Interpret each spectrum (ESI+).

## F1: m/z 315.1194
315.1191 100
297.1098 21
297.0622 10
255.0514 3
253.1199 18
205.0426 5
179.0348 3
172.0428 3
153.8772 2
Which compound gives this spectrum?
Best ion formula, uncertain: C16H20NaO5+. (p = 0.65). Elutes at 149 s.
Peak formulas, by exact mass: 179.0348 C9H7O4+ loss of C7H13NaO; 253.1199 C15H18NaO2+ loss of CH2O3; 297.1098 C16H18NaO4+ loss of H2O; 315.1191 C16H20NaO5+ (precursor)
Possible structures for C16H20O5 [M+Na]+ (probability): C=C1C(=O)OC2C1CCC(C)C1(O)C=C(CO)C(=O)C21C, p=0.10; not listed, p=0.90

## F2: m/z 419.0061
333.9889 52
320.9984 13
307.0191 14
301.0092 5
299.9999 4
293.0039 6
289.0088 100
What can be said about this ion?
Likely iron adduct ion: FeC17H15O9+. (p = 0.53). Elutes at 161 s.

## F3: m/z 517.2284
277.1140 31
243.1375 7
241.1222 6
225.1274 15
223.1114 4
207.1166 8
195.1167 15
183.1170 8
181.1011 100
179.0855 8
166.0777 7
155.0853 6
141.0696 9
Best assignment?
Best ion formula, uncertain: C25H33N4O8+. (p = 0.51). Elutes at 167 s.
Peak formulas, by exact mass: 141.0696 C11H9+; 155.0853 C12H11+; 179.0855 C14H11+; 181.1011 C14H13+; 183.1170 C14H15+; 195.1167 C15H15+; 207.1166 C16H15+; 223.1114 C16H15O+; 225.1274 C16H17O+; 241.1222 C16H17O2+; 243.1375 C16H19O2+; 277.1140 C9H17N4O6+

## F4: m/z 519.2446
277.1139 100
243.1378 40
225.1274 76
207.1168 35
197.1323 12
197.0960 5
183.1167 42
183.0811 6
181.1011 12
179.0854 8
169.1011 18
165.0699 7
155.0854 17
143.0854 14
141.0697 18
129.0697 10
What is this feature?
Best ion formula, uncertain: C25H35N4O8+. (p = 0.82). Elutes at 168 s.
Peak formulas, by exact mass: 129.0697 C10H9+; 141.0697 C11H9+; 143.0854 C11H11+; 155.0854 C12H11+; 165.0699 C13H9+; 169.1011 C13H13+; 179.0854 C14H11+; 181.1011 C14H13+; 183.0811 C13H11O+; 183.1167 C14H15+; 197.0960 C14H13O+; 197.1323 C15H17+; 207.1168 C16H15+; 225.1274 C16H17O+; 243.1378 C16H19O2+; 277.1139 C9H17N4O6+

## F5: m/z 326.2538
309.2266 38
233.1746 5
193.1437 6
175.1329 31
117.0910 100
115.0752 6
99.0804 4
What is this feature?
[M+NH4]+ of C15H32O6; a weak lead is PPG (5), CC(O)COC(C)COC(C)COC(C)COC(C)CO or something close to it. Class: Organooxygen compounds. (p = 0.57). Elutes at 169 s.
Peak formulas, by exact mass: 99.0804 C6H11O+; 115.0752 C6H11O2+; 117.0910 C6H13O2+; 175.1329 C9H19O3+ loss of C6H17NO3; 193.1437 C9H21O4+ loss of C6H15NO2; 233.1746 C12H25O4+ loss of C3H11NO2; 309.2266 C15H33O6+ loss of NH3
Possible structures for C15H32O6 [M+NH4]+ (probability): PPG (5), CC(O)COC(C)COC(C)COC(C)COC(C)CO, p=0.33; OCCCOCCCOCCCOCCCOCCCO, p=0.22; CC(O)COCC(C)OCC(C)OCC(C)OCC(C)O (in silico), p=0.06; CC(O)COC(C)COCC(C)OCC(C)OCC(C)O, p=0.04; CC(O)COCC(C)OC(C)COCC(C)OC(C)CO, p=0.03; not listed, p=0.32

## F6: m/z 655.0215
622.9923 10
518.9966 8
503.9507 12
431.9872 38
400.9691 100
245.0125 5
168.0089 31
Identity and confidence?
Reads as inorganic or metal-containing ion. (p = 0.80). Elutes at 176 s.

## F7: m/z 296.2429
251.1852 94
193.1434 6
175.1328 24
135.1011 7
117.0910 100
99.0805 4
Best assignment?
Tentatively CCOCC(C)OCC(C)OCC(C)OCC(C)O (C14H30O5, [M+NH4]+). Class: Organooxygen compounds. (p = 0.53). Elutes at 142 s.
Peak formulas, by exact mass: 99.0805 C6H11O+ loss of C8H23NO4; 117.0910 C6H13O2+ loss of C8H21NO3; 135.1011 C6H15O3+ loss of C8H19NO2; 193.1434 C9H21O4+ loss of C5H13NO; 251.1852 C12H27O5+ loss of C2H7N
Possible structures for C14H30O5 [M+NH4]+ (probability): CCOCC(C)OCC(C)OCC(C)OCC(C)O, p=0.53; 2-[2-[2-(2-ethoxypropoxy)propoxy]propoxy]propan-1-ol, CCOC(C)COC(C)COC(C)COC(C)CO, p=0.06; not listed, p=0.41

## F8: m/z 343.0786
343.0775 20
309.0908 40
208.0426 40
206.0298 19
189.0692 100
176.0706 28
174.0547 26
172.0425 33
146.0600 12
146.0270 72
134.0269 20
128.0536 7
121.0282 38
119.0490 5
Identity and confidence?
C14H19N2O4S2+; most likely C14H18N2O4S2 as [M+H]+. No structure assigned. (p = 0.71). Elutes at 155 s.
Peak formulas, by exact mass: 119.0490 C8H7O+; 121.0282 C7H5O2+; 128.0536 C6H10NS+; 134.0269 C4H8NO2S+; 146.0270 C5H8NO2S+ loss of C9H11NO2S; 146.0600 C9H8NO+ loss of C5H11NO3S2; 172.0425 C7H10NO2S+ loss of C7H9NO2S; 174.0547 C10H8NO2+ loss of C4H11NO2S2; 176.0706 C10H10NO2+ loss of C4H9NO2S2; 189.0692 C7H13N2O2S+ loss of C7H6O2S; 206.0298 C7H12NO2S2+ loss of C7H7NO2; 208.0426 C10H10NO2S+ loss of C4H9NO2S; 309.0908 C14H17N2O4S+ loss of H2S; 343.0775 C14H19N2O4S2+ (precursor)

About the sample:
Sample origin: Pseudomonas
Mass spectrometer: Q Exactive
Fraction: 3
Data set: Fractions Pseudomonas
MassIVE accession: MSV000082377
